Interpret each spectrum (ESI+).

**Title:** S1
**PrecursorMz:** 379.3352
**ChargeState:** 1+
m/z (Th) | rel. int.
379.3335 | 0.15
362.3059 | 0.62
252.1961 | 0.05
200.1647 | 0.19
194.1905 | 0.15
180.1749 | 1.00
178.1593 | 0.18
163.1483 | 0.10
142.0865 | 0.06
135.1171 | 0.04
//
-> By mass alone: 163.1483 C12H19+, 142.0865 C7H12NO2+. No confident formula. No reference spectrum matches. Retention 295 s.

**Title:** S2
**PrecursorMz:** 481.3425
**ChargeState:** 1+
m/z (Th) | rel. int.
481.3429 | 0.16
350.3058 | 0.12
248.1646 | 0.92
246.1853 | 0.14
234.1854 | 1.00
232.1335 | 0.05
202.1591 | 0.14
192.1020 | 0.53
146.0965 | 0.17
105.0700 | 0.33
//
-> By mass alone: 146.0965 C10H12N+, 105.0700 C8H9+. Formula candidates: C30H45N2O3+ (98% of fragment height). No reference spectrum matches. Retention 297 s.

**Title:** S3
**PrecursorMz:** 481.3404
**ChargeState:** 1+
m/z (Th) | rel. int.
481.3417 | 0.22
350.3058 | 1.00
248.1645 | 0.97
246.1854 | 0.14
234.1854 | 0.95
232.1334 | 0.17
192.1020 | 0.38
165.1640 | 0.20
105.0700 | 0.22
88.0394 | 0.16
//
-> By mass alone: 165.1640 C12H21+, 105.0700 C8H9+, 88.0394 C3H6NO2+. No confident formula. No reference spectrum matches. Retention 298 s.

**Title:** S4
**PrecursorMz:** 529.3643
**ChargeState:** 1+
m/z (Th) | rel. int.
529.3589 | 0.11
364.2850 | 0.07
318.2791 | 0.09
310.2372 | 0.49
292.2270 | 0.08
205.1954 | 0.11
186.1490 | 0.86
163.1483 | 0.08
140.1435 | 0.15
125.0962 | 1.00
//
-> Likely formula C31H48N2O5 ([M+H]+, ion C31H49N2O5+). (p = 0.84). Retention 299 s.
Assigned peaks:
- m/z 125.0962 C8H13O+
- m/z 140.1435 C9H18N+
- m/z 163.1483 C12H19+
- m/z 186.1490 C10H20NO2+
- m/z 205.1954 C15H25+
- m/z 292.2270 C18H30NO2+
- m/z 310.2372 C18H32NO3+
- m/z 318.2791 C21H36NO+
- m/z 364.2850 C22H38NO3+
- m/z 529.3589 precursor

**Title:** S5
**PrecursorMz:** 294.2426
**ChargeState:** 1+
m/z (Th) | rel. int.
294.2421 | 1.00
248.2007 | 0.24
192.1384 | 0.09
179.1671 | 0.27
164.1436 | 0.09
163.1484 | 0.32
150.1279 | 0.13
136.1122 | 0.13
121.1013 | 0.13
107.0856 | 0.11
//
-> Likely formula C18H31NO2 ([M+H]+, ion C18H32NO2+). (p = 0.80). Retention 299 s.
Assigned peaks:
- m/z 107.0856 C8H11+
- m/z 121.1013 C9H13+
- m/z 136.1122 C9H14N+
- m/z 150.1279 C10H16N+
- m/z 163.1484 C12H19+
- m/z 164.1436 C11H18N+
- m/z 192.1384 C12H18NO+
- m/z 248.2007 C16H26NO+
- m/z 294.2421 precursor

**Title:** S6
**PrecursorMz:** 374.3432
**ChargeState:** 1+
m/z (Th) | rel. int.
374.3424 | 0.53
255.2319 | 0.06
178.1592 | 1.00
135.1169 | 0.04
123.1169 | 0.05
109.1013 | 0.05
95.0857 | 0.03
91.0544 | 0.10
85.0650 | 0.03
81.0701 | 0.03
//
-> Best ion formula, uncertain: C25H44NO+. (p = 0.64). Retention 302 s.
Assigned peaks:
- m/z 91.0544 C7H7+
- m/z 109.1013 C8H13+
- m/z 123.1169 C9H15+
- m/z 178.1592 C12H20N+
- m/z 374.3424 precursor

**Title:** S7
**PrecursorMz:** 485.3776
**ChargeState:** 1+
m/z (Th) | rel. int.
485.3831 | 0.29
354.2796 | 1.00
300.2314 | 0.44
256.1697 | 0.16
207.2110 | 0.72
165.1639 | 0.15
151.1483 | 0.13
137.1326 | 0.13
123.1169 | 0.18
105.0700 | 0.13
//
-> By mass alone: 165.1639 C12H21+, 151.1483 C11H19+, 137.1326 C10H17+, 123.1169 C9H15+, 105.0700 C8H9+. No confident formula. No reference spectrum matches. Retention 303 s.

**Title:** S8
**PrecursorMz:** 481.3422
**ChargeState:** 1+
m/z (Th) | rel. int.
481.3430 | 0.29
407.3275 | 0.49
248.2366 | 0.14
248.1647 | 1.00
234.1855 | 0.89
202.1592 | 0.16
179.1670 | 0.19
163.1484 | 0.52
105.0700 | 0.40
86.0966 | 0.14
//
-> By mass alone: 163.1484 C12H19+, 105.0700 C8H9+, 86.0966 C5H12N+. Formula candidates: C30H45N2O3+ (100% of fragment height). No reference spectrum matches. Retention 303 s.

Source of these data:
Organism: Amycolatopsis
MS platform: Q-Exactive
Study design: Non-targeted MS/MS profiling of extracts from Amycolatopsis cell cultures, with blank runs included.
Preparation in this study: Cell culture extracts analysed by LC-MS/MS on a Q-Exactive instrument.
Sample: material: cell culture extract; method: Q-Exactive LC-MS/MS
Title: Amycolatopsis Extracts
Keywords: Amycolatopsis, LC-MS/MS, extracts
Accession: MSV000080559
